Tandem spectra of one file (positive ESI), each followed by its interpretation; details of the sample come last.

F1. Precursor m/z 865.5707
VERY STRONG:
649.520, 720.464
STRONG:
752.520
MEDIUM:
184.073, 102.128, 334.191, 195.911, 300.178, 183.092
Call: A weak lead: PI 36:2, C45H83O13P, [M+H]+. What was isolated is the M+2 isotope of that ion. Estimated probability 0.61. Retention time: 399 s. CE 23.

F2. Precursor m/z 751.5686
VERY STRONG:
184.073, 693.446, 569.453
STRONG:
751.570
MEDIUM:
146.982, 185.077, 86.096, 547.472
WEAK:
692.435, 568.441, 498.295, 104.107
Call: Ion formula probably C40H81NO9P+. What was isolated is the M+1 isotope of that ion. Estimated probability 0.89. Retention time: 400 s. CE 23.

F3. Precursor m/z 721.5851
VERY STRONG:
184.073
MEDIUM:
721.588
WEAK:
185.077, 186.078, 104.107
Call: Ion C39H82N2O7P+, likely [M+H]+ of C39H81N2O7P; structure open. Estimated probability 0.74. Retention time: 401 s. CE 23.
Peak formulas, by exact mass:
184.073: C5H15NO4P+
721.588: C39H82N2O7P+ (precursor)

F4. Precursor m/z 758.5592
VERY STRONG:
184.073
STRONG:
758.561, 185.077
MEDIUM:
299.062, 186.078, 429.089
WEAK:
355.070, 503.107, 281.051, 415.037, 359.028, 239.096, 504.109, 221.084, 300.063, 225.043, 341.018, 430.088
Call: Likely the lipid PC 34:3 (C42H78NO8P, [M+H]+). What was isolated is the M+2 isotope of that ion. Estimated probability 0.87. Retention time: 405 s. CE 23.

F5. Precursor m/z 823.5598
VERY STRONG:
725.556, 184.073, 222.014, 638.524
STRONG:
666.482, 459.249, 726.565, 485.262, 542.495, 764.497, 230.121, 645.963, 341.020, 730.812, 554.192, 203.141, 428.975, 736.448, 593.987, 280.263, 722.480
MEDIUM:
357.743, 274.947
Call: Ion formula probably C45H80N2O9P+. This ion alone may not settle the call. Retention time: 407 s. CE 23.

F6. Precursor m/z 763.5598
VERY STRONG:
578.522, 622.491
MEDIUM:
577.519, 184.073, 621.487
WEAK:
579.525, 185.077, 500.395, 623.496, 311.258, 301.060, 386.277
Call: Ion formula probably C40H80N2O9P+. The spectrum may be mixed. Retention time: 407 s. CE 23.

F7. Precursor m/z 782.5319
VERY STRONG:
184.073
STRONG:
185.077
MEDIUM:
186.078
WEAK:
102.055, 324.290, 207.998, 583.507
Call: A weak lead: PE 38:5;O, C43H76NO9P, [M+H]+. Estimated probability 0.68. The spectrum may be mixed. Retention time: 410 s. CE 23.
Peak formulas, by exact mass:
102.055: C4H8NO2+
184.073: C5H15NO4P+

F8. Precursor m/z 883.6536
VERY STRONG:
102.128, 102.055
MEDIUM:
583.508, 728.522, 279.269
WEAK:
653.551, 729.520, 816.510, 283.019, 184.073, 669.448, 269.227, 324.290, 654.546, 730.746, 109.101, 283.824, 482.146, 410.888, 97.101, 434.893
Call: No confident match or formula. Retention time: 410 s. CE 23.

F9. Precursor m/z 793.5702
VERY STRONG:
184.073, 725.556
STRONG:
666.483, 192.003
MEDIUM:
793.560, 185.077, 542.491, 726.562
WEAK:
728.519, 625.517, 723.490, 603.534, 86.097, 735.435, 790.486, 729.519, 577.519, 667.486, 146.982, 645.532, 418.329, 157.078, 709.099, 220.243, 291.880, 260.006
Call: A weak lead: PS 35:1, C41H78NO10P, [M+NH4]+. This ion alone may not settle the call. Estimated probability 0.69. Retention time: 411 s. CE 23.
Peak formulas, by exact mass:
184.073: C5H15NO4P+

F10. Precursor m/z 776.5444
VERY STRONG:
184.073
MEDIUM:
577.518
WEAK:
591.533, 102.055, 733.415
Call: A weak lead: PS 35:1, C41H78NO10P, [M+H]+. Estimated probability 0.54. Retention time: 412 s. CE 23.
Peak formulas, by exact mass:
184.073: C5H15NO4P+
577.518: C37H69O4+

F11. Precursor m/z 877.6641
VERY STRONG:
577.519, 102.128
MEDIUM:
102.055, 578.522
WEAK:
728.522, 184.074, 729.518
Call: Not annotated. Retention time: 413 s. CE 23.

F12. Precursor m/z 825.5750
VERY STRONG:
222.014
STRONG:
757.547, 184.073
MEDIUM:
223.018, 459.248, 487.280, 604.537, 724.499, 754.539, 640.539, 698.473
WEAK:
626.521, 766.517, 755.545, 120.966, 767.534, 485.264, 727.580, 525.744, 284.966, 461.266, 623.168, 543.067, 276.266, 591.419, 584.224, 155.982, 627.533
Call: Ion formula probably C45H82N2O9P+. Retention time: 416 s. CE 23.
Peak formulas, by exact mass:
184.073: C5H15NO4P+
459.248: C18H40N2O9P+
754.539: C42H77NO8P+ loss of C3H5NO
757.547: C41H78N2O8P+ loss of C4H4O

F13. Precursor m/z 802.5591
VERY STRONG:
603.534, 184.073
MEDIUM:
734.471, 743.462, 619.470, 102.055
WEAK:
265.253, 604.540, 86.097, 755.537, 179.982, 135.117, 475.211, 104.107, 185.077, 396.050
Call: Ion C43H81NO10P+, likely [M+H]+ of C43H80NO10P; structure open. Class: Glycerophospholipids. Estimated probability 0.84. Retention time: 418 s. CE 23.
Candidates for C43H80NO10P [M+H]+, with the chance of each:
CCCCCCCCC=CCCCCCCCC(=O)OCC(COP(=O)(O)OCCNCC(=O)O)OC(=O)CCCCCCCC=CCCCCCCCC (in silico) (5%)
CCCCCCCCC=CCCCCCCCC(=O)OCC(COP(=O)(O)OCC(N)C(=O)OC)OC(=O)CCCCCCCC=CCCCCCCCC (5%)
CCCCCCCCC=CCCCCCCCC(=O)OCC(COP(=O)(O)OC(C)C(N)C(=O)O)OC(=O)CCCCCCCC=CCCCCCCCC (4%)
not listed (86%)
Peak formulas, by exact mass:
102.055: C4H8NO2+
184.073: C5H15NO4P+
265.253: C18H33O+
603.534: C39H71O4+
619.470: C34H68O7P+

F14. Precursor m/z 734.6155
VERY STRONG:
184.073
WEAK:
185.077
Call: Ion formula probably C40H85N3O6P+. This ion alone may not settle the call. Estimated probability 0.57. The spectrum may be mixed. Retention time: 437 s. CE 23.
Peak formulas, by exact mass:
184.073: C5H15NO4P+

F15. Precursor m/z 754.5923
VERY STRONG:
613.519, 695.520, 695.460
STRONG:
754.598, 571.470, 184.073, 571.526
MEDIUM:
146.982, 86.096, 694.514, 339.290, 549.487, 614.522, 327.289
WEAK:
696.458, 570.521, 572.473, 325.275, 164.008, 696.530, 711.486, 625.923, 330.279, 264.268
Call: Composition C41H83N2NaO6P+; not identified further. What was isolated is the M+1 isotope of that ion. The spectrum may be mixed. Retention time: 438 s. CE 23.

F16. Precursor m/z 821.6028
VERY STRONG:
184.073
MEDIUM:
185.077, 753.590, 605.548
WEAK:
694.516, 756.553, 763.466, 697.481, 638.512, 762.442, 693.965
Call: A weak lead: PS 37:1, C43H82NO10P, [M+NH4]+. This ion alone may not settle the call. Estimated probability 0.61. Retention time: 439 s. CE 23.
Peak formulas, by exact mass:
184.073: C5H15NO4P+
605.548: C39H73O4+
694.516: C40H73NO6P+
756.553: C42H79NO8P+ loss of CH7NO2

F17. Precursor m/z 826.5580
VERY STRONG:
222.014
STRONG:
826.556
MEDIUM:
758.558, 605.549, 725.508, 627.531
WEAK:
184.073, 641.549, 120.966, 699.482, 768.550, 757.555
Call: Ion formula probably C43H82NNaO10P+. Estimated probability 0.66. Retention time: 441 s. CE 23.
Candidates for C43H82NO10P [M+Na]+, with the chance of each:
CCCCCCCCC=CCCCCCCCC(=O)OC(COC(=O)CCCCCCCCCCCCCCCCC)COP(=O)(O)OCCNCC(=O)O (7%)
PT(18:0/18:1(9Z)), CCCCCCCCC=CCCCCCCCC(=O)OC(COC(=O)CCCCCCCCCCCCCCCCC)COP(=O)(O)OC(C)C(N)C(=O)O (6%)
not listed (87%)
Peak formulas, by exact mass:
222.014: C4H10NNaO6P+
627.531: C39H72NaO4+
725.508: C39H75NaO8P+
826.556: C43H82NNaO10P+ (precursor)

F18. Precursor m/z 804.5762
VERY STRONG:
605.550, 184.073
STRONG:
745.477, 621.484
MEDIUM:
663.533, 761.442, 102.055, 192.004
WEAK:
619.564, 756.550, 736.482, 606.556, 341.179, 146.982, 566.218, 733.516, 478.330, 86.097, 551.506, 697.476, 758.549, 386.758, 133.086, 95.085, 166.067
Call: Ion C43H83NO10P+, likely [M+H]+ of C43H82NO10P; structure open. Class: Glycerophospholipids. Estimated probability 0.92. Retention time: 441 s. CE 23.
Candidates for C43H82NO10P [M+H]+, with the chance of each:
CCCCCCCCC=CCCCCCCCC(=O)OC(COC(=O)CCCCCCCCCCCCCCCCC)COP(=O)(O)OCCNCC(=O)O (30%)
PT(18:0/18:1(9Z)), CCCCCCCCC=CCCCCCCCC(=O)OC(COC(=O)CCCCCCCCCCCCCCCCC)COP(=O)(O)OC(C)C(N)C(=O)O (11%)
CCCCCCCCC=CCCCCCCCC(=O)OC(COC(=O)CCCCCCCCCCCCCCCCC)COP(=O)(O)OCC(NC)C(=O)O (6%)
not listed (53%)
Peak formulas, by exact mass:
102.055: C4H8NO2+
184.073: C5H15NO4P+
605.550: C39H73O4+
619.564: C40H75O4+
621.484: C34H70O7P+
663.533: C37H76O7P+

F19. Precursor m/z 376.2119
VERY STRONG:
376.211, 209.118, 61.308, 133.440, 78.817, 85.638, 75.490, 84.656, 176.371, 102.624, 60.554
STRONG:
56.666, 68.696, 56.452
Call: Ion formula probably C21H30NO5+. This ion alone may not settle the call. Some main peaks are unassigned, so the spectrum may be mixed. Retention time: 490 s. CE 23.

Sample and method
Organism or sample type: Homo sapiens
Mass spectrometer: Thermo Orbitrap Exploris 240
Material: cultured fibroblast cells
Time: 48 hours post infection
Strain: HFF-hTERT fibroblasts
Treatment: mock infection
Run details: infection status: Uninfected; sample source: Primary human fibroblast cells (HFF)
Dataset: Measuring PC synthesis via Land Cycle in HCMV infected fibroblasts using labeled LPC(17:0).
